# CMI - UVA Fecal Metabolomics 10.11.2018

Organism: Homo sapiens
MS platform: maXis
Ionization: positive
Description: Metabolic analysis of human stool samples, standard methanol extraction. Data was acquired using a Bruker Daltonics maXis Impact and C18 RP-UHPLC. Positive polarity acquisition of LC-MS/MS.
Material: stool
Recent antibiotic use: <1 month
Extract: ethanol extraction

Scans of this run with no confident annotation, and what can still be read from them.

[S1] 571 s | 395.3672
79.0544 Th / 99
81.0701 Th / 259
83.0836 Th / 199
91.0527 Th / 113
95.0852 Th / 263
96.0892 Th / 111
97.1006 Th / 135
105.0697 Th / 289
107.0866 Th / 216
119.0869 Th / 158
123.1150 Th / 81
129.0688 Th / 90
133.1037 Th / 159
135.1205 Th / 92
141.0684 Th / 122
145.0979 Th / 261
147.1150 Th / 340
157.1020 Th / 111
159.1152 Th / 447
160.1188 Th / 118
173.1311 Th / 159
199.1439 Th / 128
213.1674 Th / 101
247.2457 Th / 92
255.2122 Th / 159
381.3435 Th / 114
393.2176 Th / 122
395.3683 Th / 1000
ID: Best ion formula, uncertain: C29H47+. This scan alone may not settle the call.

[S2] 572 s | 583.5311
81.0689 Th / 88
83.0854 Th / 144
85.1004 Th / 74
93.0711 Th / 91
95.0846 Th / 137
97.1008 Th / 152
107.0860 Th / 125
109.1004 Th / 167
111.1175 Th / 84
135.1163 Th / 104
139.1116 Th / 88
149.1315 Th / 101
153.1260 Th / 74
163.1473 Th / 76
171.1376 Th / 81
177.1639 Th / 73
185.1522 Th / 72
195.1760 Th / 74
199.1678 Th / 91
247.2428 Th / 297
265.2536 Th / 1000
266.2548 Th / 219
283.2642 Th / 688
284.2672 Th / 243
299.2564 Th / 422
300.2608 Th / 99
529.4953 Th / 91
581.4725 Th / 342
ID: The ion is C36H71O5+. This scan alone may not settle the call.

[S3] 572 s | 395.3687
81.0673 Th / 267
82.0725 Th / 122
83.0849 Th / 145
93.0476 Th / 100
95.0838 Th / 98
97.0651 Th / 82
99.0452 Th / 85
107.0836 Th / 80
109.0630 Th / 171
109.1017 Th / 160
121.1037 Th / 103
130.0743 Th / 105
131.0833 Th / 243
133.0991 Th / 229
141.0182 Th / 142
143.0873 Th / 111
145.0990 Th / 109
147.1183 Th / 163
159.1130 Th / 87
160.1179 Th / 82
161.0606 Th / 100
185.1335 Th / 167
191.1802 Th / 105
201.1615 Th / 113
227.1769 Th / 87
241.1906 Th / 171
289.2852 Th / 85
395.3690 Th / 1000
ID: Low-mass fragments fit 159.1130 C7H15N2O2+, 141.0182 C6H5O4+, 109.1017 C8H13+, 97.0651 C6H9O+, 83.0849 C6H11+.

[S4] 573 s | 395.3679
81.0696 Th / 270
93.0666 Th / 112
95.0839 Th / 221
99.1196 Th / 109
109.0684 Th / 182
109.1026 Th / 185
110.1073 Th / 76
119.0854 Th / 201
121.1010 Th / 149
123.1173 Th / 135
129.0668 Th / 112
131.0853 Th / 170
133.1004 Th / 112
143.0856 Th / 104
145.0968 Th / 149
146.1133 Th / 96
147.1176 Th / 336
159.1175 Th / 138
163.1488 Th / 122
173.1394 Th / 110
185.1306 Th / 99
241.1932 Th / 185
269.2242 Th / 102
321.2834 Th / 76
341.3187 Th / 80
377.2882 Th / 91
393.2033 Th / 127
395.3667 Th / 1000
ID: Best ion formula, uncertain: C29H47+. This scan alone may not settle the call.

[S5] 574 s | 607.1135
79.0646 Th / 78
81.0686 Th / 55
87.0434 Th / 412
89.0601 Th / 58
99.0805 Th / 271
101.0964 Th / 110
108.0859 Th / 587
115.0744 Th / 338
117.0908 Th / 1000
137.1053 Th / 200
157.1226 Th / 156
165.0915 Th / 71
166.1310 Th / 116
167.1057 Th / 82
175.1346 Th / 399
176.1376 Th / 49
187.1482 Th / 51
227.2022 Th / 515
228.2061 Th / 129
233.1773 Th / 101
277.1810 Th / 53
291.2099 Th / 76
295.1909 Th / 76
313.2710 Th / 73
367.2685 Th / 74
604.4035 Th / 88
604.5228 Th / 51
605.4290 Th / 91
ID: Low-mass fragments fit 157.1226 C9H17O2+, 117.0908 C6H13O2+, 101.0964 C6H13O+, 99.0805 C6H11O+, 89.0601 C4H9O2+, 87.0434 C4H7O2+.

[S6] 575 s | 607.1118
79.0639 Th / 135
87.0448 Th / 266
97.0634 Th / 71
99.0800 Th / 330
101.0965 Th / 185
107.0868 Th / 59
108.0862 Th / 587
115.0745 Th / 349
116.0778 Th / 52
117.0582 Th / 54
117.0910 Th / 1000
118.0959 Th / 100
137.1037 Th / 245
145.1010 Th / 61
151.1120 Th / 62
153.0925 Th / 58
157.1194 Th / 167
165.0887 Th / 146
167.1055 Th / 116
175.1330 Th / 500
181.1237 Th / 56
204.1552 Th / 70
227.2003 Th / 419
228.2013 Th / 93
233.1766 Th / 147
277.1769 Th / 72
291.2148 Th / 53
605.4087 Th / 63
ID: Low-mass fragments fit 151.1120 C10H15O+, 145.1010 C11H13+, 117.0910 C6H13O2+, 101.0965 C6H13O+, 99.0800 C6H11O+.

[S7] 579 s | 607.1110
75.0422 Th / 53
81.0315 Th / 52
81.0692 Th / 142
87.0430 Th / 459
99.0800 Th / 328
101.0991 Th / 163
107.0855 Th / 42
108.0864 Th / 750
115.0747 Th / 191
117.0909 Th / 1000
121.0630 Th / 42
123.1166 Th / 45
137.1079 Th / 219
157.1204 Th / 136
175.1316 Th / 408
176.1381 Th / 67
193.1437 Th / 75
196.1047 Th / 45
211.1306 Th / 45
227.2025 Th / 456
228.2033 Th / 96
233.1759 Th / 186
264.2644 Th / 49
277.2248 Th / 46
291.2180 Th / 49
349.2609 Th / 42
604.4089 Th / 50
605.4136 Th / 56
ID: Low-mass fragments fit 117.0909 C6H13O2+, 99.0800 C6H11O+, 81.0692 C6H9+.

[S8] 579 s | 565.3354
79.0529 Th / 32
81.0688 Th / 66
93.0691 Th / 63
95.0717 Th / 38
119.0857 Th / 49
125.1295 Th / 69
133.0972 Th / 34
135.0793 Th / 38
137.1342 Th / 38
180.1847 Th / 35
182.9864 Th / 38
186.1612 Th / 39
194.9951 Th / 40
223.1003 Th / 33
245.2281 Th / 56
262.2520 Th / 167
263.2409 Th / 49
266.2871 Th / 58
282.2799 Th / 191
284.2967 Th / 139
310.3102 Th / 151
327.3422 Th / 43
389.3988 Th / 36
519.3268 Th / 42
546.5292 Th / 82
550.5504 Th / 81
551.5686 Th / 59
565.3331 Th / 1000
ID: Low-mass fragments fit 133.0972 C5H13N2O2+, 119.0857 C9H11+, 93.0691 C7H9+.

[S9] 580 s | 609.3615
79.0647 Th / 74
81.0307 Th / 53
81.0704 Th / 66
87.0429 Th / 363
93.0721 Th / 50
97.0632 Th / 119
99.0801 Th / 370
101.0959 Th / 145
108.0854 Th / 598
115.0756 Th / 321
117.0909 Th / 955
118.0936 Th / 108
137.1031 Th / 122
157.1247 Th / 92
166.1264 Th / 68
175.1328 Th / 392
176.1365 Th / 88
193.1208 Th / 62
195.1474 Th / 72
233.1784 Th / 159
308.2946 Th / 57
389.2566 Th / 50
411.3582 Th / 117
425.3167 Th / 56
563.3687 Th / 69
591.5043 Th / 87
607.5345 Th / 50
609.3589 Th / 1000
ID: Low-mass fragments fit 117.0909 C6H13O2+, 115.0756 C6H11O2+, 101.0959 C6H13O+, 99.0801 C6H11O+, 81.0704 C6H9+.

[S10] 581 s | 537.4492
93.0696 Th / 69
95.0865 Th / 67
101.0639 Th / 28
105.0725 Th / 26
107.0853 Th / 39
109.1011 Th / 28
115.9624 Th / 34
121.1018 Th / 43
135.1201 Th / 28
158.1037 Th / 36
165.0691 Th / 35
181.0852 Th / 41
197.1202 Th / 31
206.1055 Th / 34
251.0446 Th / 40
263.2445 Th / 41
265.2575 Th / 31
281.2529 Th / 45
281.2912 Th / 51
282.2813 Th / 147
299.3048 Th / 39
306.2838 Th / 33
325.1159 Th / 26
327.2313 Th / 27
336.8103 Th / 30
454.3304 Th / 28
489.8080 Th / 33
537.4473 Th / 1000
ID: Low-mass fragments fit 109.1011 C8H13+, 107.0853 C8H11+, 93.0696 C7H9+.

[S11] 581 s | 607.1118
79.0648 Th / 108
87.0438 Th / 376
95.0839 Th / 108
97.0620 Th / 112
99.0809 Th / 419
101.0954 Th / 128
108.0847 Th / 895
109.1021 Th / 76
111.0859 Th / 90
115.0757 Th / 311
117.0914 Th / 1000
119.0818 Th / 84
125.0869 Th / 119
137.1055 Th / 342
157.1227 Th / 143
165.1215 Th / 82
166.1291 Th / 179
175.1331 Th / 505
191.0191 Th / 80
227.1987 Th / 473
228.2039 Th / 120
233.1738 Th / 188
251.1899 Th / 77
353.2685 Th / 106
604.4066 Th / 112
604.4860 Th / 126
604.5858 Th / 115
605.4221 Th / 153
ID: Low-mass fragments fit 157.1227 C9H17O2+, 119.0818 C4H11N2O2+, 117.0914 C6H13O2+, 115.0757 C6H11O2+, 99.0809 C6H11O+, 87.0438 C4H7O2+.

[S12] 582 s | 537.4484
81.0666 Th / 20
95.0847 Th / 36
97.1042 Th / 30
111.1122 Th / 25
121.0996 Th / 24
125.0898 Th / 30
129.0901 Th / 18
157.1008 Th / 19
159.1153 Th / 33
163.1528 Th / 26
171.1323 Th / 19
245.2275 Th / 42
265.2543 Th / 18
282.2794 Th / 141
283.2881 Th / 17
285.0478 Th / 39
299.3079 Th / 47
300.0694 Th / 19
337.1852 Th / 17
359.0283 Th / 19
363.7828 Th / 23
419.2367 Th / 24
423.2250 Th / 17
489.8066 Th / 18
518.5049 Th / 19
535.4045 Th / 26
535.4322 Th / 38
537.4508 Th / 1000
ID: Low-mass fragments fit 157.1008 C12H13+, 95.0847 C7H11+.

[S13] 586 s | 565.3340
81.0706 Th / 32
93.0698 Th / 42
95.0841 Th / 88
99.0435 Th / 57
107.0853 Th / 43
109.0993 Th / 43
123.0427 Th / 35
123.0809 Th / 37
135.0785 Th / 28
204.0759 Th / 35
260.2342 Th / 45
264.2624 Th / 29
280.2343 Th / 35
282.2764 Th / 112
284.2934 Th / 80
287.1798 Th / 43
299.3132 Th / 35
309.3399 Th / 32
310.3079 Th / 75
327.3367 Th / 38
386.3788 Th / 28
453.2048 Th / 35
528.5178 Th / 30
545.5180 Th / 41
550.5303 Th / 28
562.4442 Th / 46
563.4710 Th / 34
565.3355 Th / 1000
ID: Low-mass fragments fit 123.0809 C8H11O+, 107.0853 C8H11+, 93.0698 C7H9+.

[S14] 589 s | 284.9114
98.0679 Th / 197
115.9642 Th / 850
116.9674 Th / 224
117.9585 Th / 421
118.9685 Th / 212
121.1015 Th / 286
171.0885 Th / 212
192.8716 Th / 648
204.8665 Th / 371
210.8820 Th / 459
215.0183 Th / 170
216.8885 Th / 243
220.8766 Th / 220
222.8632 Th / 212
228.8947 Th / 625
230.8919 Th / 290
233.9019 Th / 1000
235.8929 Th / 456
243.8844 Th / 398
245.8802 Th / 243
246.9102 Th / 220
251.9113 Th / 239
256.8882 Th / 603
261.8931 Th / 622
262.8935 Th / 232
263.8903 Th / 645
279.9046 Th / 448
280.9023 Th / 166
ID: Likely inorganic or metal-containing ion.

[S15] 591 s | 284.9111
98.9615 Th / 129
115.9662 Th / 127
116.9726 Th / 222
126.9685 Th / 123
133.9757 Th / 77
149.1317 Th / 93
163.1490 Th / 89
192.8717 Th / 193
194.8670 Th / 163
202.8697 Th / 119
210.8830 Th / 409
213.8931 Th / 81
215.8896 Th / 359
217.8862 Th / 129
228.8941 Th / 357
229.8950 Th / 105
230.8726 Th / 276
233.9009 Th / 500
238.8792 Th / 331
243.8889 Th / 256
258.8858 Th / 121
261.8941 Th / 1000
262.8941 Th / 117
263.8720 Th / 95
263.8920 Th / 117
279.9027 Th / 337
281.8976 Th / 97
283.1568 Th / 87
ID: Likely inorganic or metal-containing ion.

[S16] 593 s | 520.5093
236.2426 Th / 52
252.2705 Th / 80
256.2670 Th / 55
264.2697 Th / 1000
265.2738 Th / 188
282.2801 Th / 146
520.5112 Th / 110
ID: The ion is C34H66NO2+. This scan alone may not settle the call.

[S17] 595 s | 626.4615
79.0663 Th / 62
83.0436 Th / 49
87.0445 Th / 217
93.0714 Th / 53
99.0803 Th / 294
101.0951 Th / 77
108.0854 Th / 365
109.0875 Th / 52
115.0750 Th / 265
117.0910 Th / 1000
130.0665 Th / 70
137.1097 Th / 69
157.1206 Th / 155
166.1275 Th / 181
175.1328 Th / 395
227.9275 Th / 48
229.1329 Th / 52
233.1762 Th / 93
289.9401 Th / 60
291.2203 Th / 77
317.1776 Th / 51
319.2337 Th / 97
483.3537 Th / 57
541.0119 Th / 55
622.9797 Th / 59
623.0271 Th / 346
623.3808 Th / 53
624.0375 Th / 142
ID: Low-mass fragments fit 117.0910 C6H13O2+, 115.0750 C6H11O2+, 99.0803 C6H11O+, 87.0445 C4H7O2+.

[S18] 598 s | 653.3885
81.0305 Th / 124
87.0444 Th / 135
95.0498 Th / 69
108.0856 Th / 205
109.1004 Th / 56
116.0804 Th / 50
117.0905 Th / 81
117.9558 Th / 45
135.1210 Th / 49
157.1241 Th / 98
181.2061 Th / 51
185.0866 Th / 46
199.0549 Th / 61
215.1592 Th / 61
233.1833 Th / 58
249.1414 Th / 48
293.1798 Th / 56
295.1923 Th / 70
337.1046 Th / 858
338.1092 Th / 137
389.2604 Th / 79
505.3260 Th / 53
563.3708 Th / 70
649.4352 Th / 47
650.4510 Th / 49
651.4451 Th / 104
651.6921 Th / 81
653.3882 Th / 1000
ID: Low-mass fragments fit 117.0905 C6H13O2+, 109.1004 C8H13+, 87.0444 C4H7O2+.

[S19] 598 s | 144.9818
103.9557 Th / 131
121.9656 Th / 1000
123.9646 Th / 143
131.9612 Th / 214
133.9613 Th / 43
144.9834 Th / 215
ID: Likely inorganic or metal-containing ion.

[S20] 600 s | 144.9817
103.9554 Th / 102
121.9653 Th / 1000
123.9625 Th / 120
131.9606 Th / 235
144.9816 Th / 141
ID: Likely inorganic or metal-containing ion.

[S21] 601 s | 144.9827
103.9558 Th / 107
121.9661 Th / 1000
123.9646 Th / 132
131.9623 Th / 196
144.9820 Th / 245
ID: Likely inorganic or metal-containing ion.
